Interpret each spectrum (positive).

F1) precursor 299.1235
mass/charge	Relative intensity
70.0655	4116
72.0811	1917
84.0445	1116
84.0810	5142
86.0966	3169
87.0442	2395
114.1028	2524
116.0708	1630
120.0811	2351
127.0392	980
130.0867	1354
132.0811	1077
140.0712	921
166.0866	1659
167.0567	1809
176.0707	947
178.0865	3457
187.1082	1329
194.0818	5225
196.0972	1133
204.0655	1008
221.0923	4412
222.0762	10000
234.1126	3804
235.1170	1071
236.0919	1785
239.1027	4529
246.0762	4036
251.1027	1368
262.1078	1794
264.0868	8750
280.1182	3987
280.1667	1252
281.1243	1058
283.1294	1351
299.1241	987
Tentative composition C13H19N2O6+. This scan alone may not settle the call. tR 0.7 min.
Structure candidates for C13H15NO6 [M+NH4]+, most likely first: O=C(O)CCc1cc(O)c2n(c1=O)C(C(=O)O)CCC2 (10%); other (90%)
Assigned peaks: 70.0655: C4H8N+; 72.0811: C4H10N+; 84.0445: C4H6NO+; 84.0810: C5H10N+; 86.0966: C5H12N+; 87.0442: C4H7O2+; 116.0708: C5H10NO2+; 120.0811: C8H10N+; 127.0392: C6H7O3+; 130.0867: C6H12NO2+; 132.0811: C9H10N+; 140.0712: C7H10NO2+; 166.0866: C9H12NO2+; 176.0707: C10H10NO2+; 178.0865: C10H12NO2+; 187.1082: C8H15N2O3+; 194.0818: C10H12NO3+; 196.0972: C10H14NO3+; 204.0655: C11H10NO3+ (loss of C2H9NO3); 221.0923: C11H13N2O3+ (loss of C2H6O3); 222.0762: C11H12NO4+ (loss of C2H7NO2); 236.0919: C12H14NO4+ (loss of CH5NO2); 239.1027: C11H15N2O4+ (loss of C2H4O2); 246.0762: C13H12NO4+ (loss of 2 H2O + NH3); 251.1027: C12H15N2O4+ (loss of CH4O2); 264.0868: C13H14NO5+ (loss of H2O + NH3); 299.1241: precursor

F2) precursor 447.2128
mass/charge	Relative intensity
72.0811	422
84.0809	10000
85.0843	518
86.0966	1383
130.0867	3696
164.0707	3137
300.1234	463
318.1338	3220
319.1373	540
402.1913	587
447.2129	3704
Tentative formulas, best first: C23H31N2O7+ (score 0.66, explains 84%). Assuming C23H31N2O7+: assigned ions: 402.1913 C22H28NO6+, 318.1338 C17H20NO5+, 300.1234 C17H18NO4+, 164.0707 C9H10NO2+, 130.0867 C6H12NO2+, 86.0966 C5H12N+, 84.0809 C5H10N+, 72.0811 C4H10N+. tR 0.7 min.

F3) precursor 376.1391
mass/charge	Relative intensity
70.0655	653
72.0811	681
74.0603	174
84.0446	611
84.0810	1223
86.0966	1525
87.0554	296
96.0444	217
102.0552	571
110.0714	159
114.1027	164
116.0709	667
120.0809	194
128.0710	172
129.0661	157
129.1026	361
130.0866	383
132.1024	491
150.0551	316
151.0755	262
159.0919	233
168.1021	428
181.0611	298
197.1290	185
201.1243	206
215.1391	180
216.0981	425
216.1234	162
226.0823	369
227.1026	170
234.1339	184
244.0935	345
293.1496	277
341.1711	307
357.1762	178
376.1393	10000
By mass alone: 159.0919 C10H11N2+, 132.1024 C6H14NO2+, 130.0866 C6H12NO2+, 129.1026 C6H13N2O+, 129.0661 C5H9N2O2+, 128.0710 C6H10NO2+, 120.0809 C8H10N+, 116.0709 C5H10NO2+, 114.1027 C5H12N3+, 110.0714 C5H8N3+, 102.0552 C4H8NO2+, 96.0444 C5H6NO+, 87.0554 C3H7N2O+, 86.0966 C5H12N+, 84.0810 C5H10N+, 84.0446 C4H6NO+, 74.0603 C3H8NO+, 72.0811 C4H10N+, 70.0655 C4H8N+. Often a marker: 159.0919 (tryptophan immonium), 86.0966 (leucine or isoleucine immonium), 84.0810 (lysine or pipecolate immonium); isomers are possible. tR 0.7 min.

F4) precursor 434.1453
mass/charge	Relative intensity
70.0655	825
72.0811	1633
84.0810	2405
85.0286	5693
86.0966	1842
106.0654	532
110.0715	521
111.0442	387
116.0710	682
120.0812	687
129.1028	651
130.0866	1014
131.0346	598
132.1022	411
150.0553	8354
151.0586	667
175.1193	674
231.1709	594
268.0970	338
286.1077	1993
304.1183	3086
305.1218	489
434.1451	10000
By mass alone: 131.0346 C5H7O4+, 130.0866 C6H12NO2+, 129.1028 C6H13N2O+, 120.0812 C8H10N+, 116.0710 C5H10NO2+, 110.0715 C5H8N3+, 106.0654 C7H8N+, 86.0966 C5H12N+, 85.0286 C4H5O2+, 84.0810 C5H10N+, 72.0811 C4H10N+, 70.0655 C4H8N+. Often a marker: 86.0966 (leucine or isoleucine immonium), 84.0810 (lysine or pipecolate immonium); isomers are possible. tR 0.8 min.

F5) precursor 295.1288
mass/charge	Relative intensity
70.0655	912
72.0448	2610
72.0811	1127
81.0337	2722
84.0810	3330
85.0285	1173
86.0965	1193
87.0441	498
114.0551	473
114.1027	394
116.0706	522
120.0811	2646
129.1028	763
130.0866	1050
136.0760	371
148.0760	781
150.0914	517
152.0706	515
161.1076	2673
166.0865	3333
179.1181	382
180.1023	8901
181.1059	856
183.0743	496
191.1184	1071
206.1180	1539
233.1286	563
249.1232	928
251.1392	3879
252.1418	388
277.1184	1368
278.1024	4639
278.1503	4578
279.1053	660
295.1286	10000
[M+H]+ of C14H18N2O5; a weak lead is Aspartame, COC(=O)C(Cc1ccccc1)NC(=O)C(N)CC(=O)O or something close to it. tR 0.8 min.
Assigned peaks: 70.0655: C4H8N+; 72.0448: C3H6NO+; 72.0811: C4H10N+; 81.0337: C5H5O+; 84.0810: C5H10N+; 85.0285: C4H5O2+; 86.0965: C5H12N+; 87.0441: C4H7O2+; 114.0551: C5H8NO2+; 116.0706: C5H10NO2+; 120.0811: C8H10N+; 129.1028: C6H13N2O+; 130.0866: C6H12NO2+; 136.0760: C8H10NO+; 148.0760: C9H10NO+; 150.0914: C9H12NO+; 152.0706: C8H10NO2+; 161.1076: C10H13N2+; 166.0865: C9H12NO2+; 179.1181: C10H15N2O+; 180.1023: C10H14NO2+; 191.1184: C11H15N2O+; 206.1180: C12H16NO2+ (loss of C2H3NO3); 233.1286: C13H17N2O2+ (loss of CH2O3); 249.1232: C13H17N2O3+ (loss of CH2O2); 251.1392: C13H19N2O3+ (loss of CO2); 277.1184: C14H17N2O4+ (loss of H2O); 278.1024: C14H16NO5+ (loss of NH3); 295.1286: precursor

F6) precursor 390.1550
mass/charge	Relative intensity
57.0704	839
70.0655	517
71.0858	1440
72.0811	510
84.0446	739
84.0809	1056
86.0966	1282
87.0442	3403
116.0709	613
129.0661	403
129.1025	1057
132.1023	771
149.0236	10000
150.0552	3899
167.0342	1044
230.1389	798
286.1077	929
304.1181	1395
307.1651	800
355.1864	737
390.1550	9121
Tentative composition C20H24NO7+. tR 0.9 min.
Assigned peaks: 57.0704: C4H9+; 70.0655: C4H8N+; 71.0858: C5H11+; 72.0811: C4H10N+; 84.0446: C4H6NO+; 84.0809: C5H10N+; 86.0966: C5H12N+; 87.0442: C4H7O2+; 116.0709: C5H10NO2+; 132.1023: C6H14NO2+; 149.0236: C8H5O3+; 150.0552: C8H8NO2+; 167.0342: C8H7O4+; 286.1077: C16H16NO4+; 304.1181: C16H18NO5+ (loss of C4H6O2); 390.1550: precursor

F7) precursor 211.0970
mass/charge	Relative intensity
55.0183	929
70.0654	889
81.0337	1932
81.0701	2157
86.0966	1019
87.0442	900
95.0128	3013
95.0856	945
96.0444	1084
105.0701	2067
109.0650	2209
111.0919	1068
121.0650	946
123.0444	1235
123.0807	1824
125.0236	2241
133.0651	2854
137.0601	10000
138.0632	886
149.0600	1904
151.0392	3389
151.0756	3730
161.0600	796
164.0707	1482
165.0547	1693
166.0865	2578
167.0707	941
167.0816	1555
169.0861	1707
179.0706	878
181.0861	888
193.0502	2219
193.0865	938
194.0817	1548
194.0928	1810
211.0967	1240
Precursor loses C2H2O to 169.0861, C2H6O to 165.0547, C2H4O2 to 151.0756. By mass alone: 167.0816 C8H11N2O2+, 137.0601 C8H9O2+, 125.0236 C6H5O3+, 123.0807 C8H11O+, 123.0444 C7H7O2+, 121.0650 C8H9O+, 109.0650 C7H9O+, 105.0701 C8H9+, 95.0856 C7H11+, 95.0128 C5H3O2+, 87.0442 C4H7O2+, 81.0701 C6H9+, 81.0337 C5H5O+, 70.0654 C4H8N+, 55.0183 C3H3O+. tR 0.9 min.

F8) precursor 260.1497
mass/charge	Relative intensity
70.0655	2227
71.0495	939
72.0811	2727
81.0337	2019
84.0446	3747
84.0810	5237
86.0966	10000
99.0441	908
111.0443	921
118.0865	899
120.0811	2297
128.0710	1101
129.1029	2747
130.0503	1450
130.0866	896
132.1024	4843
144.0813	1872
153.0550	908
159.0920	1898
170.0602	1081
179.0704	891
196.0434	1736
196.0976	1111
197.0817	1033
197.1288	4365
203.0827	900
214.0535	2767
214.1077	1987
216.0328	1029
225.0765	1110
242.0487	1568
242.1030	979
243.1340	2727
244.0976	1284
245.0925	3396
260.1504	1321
Tentative composition C12H22NO5+. Class: Carboxylic acids and derivatives. tR 1.3 min.
Assigned peaks: 70.0655: C4H8N+; 71.0495: C4H7O+; 72.0811: C4H10N+; 81.0337: C5H5O+; 84.0446: C4H6NO+; 84.0810: C5H10N+; 86.0966: C5H12N+; 99.0441: C5H7O2+; 111.0443: C6H7O2+; 118.0865: C5H12NO2+; 120.0811: C8H10N+; 128.0710: C6H10NO2+; 130.0503: C5H8NO3+; 130.0866: C6H12NO2+; 132.1024: C6H14NO2+; 144.0813: C10H10N+; 179.0704: C10H11O3+ (loss of C2H11NO2); 196.0976: C10H14NO3+ (loss of C2H8O2); 197.0817: C10H13O4+ (loss of C2H9NO); 214.1077: C10H16NO4+ (loss of C2H6O); 260.1504: precursor

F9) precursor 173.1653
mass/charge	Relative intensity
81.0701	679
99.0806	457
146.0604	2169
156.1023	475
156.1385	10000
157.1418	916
Tentative composition C9H21N2O+. The call may need more than this one scan. tR 1.3 min.
Structure candidates for C9H20N2O [M+H]+, most likely first: N-(3-aminopropyl)hexanamide, CCCCCC(=O)NCCCN (in silico) (8%); N-(3-aminopropyl)-2,3-dimethylbutanamide, CC(C)C(C)C(=O)NCCCN (3%); other (89%)
Assigned peaks: 81.0701: C6H9+ (loss of C3H12N2O); 99.0806: C6H11O+ (loss of C3H10N2); 156.1385: C9H18NO+ (loss of NH3)

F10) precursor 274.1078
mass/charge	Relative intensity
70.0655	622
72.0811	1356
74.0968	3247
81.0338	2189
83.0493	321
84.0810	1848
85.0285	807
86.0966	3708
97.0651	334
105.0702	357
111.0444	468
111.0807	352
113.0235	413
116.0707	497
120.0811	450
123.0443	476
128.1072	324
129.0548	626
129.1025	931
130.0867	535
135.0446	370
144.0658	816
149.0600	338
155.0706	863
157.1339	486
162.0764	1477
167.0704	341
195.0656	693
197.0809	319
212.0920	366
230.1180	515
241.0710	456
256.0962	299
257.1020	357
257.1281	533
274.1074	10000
Likely formula C15H15NO4 ([M+H]+, ion C15H16NO4+). tR 1.3 min.
Assigned peaks: 70.0655: C4H8N+; 72.0811: C4H10N+; 81.0338: C5H5O+; 83.0493: C5H7O+; 84.0810: C5H10N+; 85.0285: C4H5O2+; 97.0651: C6H9O+; 105.0702: C8H9+; 111.0444: C6H7O2+; 111.0807: C7H11O+; 113.0235: C5H5O3+; 116.0707: C5H10NO2+; 120.0811: C8H10N+; 123.0443: C7H7O2+; 129.0548: C6H9O3+; 135.0446: C8H7O2+; 144.0658: C6H10NO3+; 149.0600: C9H9O2+; 155.0706: C8H11O3+; 167.0704: C9H11O3+; 195.0656: C10H11O4+ (loss of C5H5N); 197.0809: C10H13O4+ (loss of C5H3N); 230.1180: C14H16NO2+ (loss of CO2); 274.1074: precursor

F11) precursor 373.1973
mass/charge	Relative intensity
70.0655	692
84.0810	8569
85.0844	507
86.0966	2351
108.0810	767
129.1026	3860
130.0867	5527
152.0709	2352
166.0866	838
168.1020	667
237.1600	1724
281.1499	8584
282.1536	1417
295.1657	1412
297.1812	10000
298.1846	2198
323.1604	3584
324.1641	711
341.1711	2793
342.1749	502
Tentative composition C17H29N2O7+. tR 1.4 min.
Assigned peaks: 70.0655: C4H8N+; 84.0810: C5H10N+; 86.0966: C5H12N+; 108.0810: C7H10N+; 129.1026: C6H13N2O+; 130.0867: C6H12NO2+; 152.0709: C8H10NO2+; 166.0866: C9H12NO2+; 168.1020: C9H14NO2+; 237.1600: C13H21N2O2+; 281.1499: C14H21N2O4+ (loss of C3H8O3); 295.1657: C15H23N2O4+ (loss of C2H6O3); 297.1812: C15H25N2O4+ (loss of C2H4O3); 323.1604: C16H23N2O5+ (loss of CH6O2); 341.1711: C16H25N2O6+ (loss of CH4O)

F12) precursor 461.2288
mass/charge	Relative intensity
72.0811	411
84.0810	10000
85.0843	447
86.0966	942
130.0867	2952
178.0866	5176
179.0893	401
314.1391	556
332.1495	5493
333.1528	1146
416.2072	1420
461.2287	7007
Tentative formulas, best first: C24H33N2O7+ (score 0.45, explains 84%). Precursor loses CH3NO to 416.2072. By mass alone: 130.0867 C6H12NO2+, 86.0966 C5H12N+, 84.0810 C5H10N+. Often a marker: 84.0810 (lysine or pipecolate immonium); isomers are possible. tR 1.4 min.

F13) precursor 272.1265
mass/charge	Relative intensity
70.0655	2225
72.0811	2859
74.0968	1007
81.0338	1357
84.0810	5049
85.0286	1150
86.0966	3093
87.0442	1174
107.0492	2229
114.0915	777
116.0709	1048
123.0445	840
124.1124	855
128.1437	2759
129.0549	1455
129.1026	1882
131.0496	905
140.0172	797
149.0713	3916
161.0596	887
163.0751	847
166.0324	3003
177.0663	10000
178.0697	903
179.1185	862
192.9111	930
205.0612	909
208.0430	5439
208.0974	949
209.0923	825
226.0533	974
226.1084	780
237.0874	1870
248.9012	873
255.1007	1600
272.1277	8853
Precursor loses NH3 to 255.1007. By mass alone: 129.1026 C6H13N2O+, 129.0549 C6H9O3+, 128.1437 C8H18N+, 124.1124 C8H14N+, 123.0445 C7H7O2+, 116.0709 C5H10NO2+, 114.0915 C6H12NO+, 107.0492 C7H7O+, 87.0442 C4H7O2+, 86.0966 C5H12N+, 85.0286 C4H5O2+, 84.0810 C5H10N+, 81.0338 C5H5O+, 74.0968 C4H12N+, 72.0811 C4H10N+, 70.0655 C4H8N+. Often a marker: 86.0966 (leucine or isoleucine immonium), 84.0810 (lysine or pipecolate immonium), 70.0655 (proline immonium); isomers are possible. tR 1.4 min.

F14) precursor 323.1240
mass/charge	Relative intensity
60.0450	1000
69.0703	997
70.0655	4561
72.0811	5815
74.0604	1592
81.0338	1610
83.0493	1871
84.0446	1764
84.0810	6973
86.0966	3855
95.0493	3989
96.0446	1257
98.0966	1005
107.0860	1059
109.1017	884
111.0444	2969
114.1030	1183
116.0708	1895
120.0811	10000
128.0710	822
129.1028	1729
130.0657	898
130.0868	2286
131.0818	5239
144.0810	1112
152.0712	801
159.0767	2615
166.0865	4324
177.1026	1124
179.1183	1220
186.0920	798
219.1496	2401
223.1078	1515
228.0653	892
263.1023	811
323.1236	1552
Tentative formulas, best first: C15H19N2O6+ (score 0.75, explains 100%). The first would be C15H18N2O6 as [M+H]+. Assuming C15H19N2O6+: main product ions: 263.1023 C13H15N2O4+, 228.0653 C13H10NO3+, 223.1078 C11H15N2O3+, 186.0920 C12H12NO+, 179.1183 C10H15N2O+, 177.1026 C10H13N2O+, 166.0865 C9H12NO2+, 159.0767 C6H11N2O3+, 152.0712 C8H10NO2+, 144.0810 C10H10N+, 131.0818 C5H11N2O2+, 130.0868 C6H12NO2+, 130.0657 C9H8N+, 129.1028 C6H13N2O+, 128.0710 C6H10NO2+, 120.0811 C8H10N+, 116.0708 C5H10NO2+, 111.0444 C6H7O2+, 109.1017 C8H13+, 107.0860 C8H11+, 98.0966 C6H12N+, 96.0446 C5H6NO+, 95.0493 C6H7O+, 86.0966 C5H12N+, 84.0810 C5H10N+, 84.0446 C4H6NO+, 83.0493 C5H7O+, 81.0338 C5H5O+, 74.0604 C3H8NO+, 72.0811 C4H10N+, 70.0655 C4H8N+, 69.0703 C5H9+, 60.0450 C2H6NO+. tR 1.5 min.

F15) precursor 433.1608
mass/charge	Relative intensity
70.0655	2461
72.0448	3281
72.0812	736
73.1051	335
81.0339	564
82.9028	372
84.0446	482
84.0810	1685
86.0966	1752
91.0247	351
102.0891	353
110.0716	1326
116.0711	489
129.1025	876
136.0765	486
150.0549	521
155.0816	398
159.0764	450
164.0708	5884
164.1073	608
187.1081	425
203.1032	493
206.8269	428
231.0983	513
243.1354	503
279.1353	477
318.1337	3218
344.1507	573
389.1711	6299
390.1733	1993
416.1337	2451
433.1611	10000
Tentative formulas, best first: C21H25N2O8+ (score 0.90, explains 87%). Assuming C21H25N2O8+: main product ions: 416.1337 C21H22NO8+, 389.1711 C20H25N2O6+, 344.1507 C19H22NO5+, 318.1337 C17H20NO5+, 279.1353 C14H19N2O4+, 243.1354 C11H19N2O4+, 231.0983 C9H15N2O5+, 203.1032 C8H15N2O4+, 187.1081 C8H15N2O3+, 164.1073 C10H14NO+, 164.0708 C9H10NO2+, 159.0764 C6H11N2O3+, 155.0816 C7H11N2O2+, 150.0549 C8H8NO2+, 136.0765 C8H10NO+, 129.1025 C6H13N2O+, 116.0711 C5H10NO2+, 86.0966 C5H12N+, 84.0810 C5H10N+, 84.0446 C4H6NO+, 81.0339 C5H5O+, 72.0812 C4H10N+, 72.0448 C3H6NO+, 70.0655 C4H8N+. Precursor loses NH3 to 416.1337, CO2 to 389.1711. tR 1.5 min.

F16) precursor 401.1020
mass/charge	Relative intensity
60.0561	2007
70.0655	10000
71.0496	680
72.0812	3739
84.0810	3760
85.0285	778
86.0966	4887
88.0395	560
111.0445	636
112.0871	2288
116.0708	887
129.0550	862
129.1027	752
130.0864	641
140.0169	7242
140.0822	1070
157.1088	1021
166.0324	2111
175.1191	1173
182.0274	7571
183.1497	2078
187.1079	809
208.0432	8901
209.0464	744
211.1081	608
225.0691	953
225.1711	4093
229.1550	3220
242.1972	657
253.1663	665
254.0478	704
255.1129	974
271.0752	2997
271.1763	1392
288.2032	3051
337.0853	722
Likely formula C16H20N2O8S ([M+H]+, ion C16H21N2O8S+). Class: Carboxylic acids and derivatives. This scan alone may not settle the call. tR 1.9 min.
Assigned peaks: 70.0655: C4H8N+; 71.0496: C4H7O+; 72.0812: C4H10N+; 84.0810: C5H10N+; 85.0285: C4H5O2+; 86.0966: C5H12N+; 88.0395: C3H6NO2+; 111.0445: C6H7O2+; 116.0708: C5H10NO2+; 129.0550: C6H9O3+; 129.1027: C6H13N2O+; 130.0864: C6H12NO2+; 140.0169: C6H6NOS+; 166.0324: C8H8NOS+; 182.0274: C8H8NO2S+; 187.1079: C8H15N2O3+; 208.0432: C10H10NO2S+; 211.1081: C10H15N2O3+; 225.0691: C10H13N2O2S+; 254.0478: C11H12NO4S+; 255.1129: C15H15N2O2+; 271.0752: C11H15N2O4S+; 337.0853: C15H17N2O5S+ (loss of CH2O2 + H2O)

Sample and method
Sample origin: Homo sapiens
MS platform: Q Exactive
Study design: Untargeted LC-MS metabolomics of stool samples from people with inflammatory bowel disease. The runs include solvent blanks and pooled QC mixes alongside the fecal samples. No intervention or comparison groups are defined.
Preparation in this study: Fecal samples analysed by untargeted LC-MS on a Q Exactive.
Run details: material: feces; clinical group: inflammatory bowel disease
Title: IBD Stool Samples Metabolomics
Accession: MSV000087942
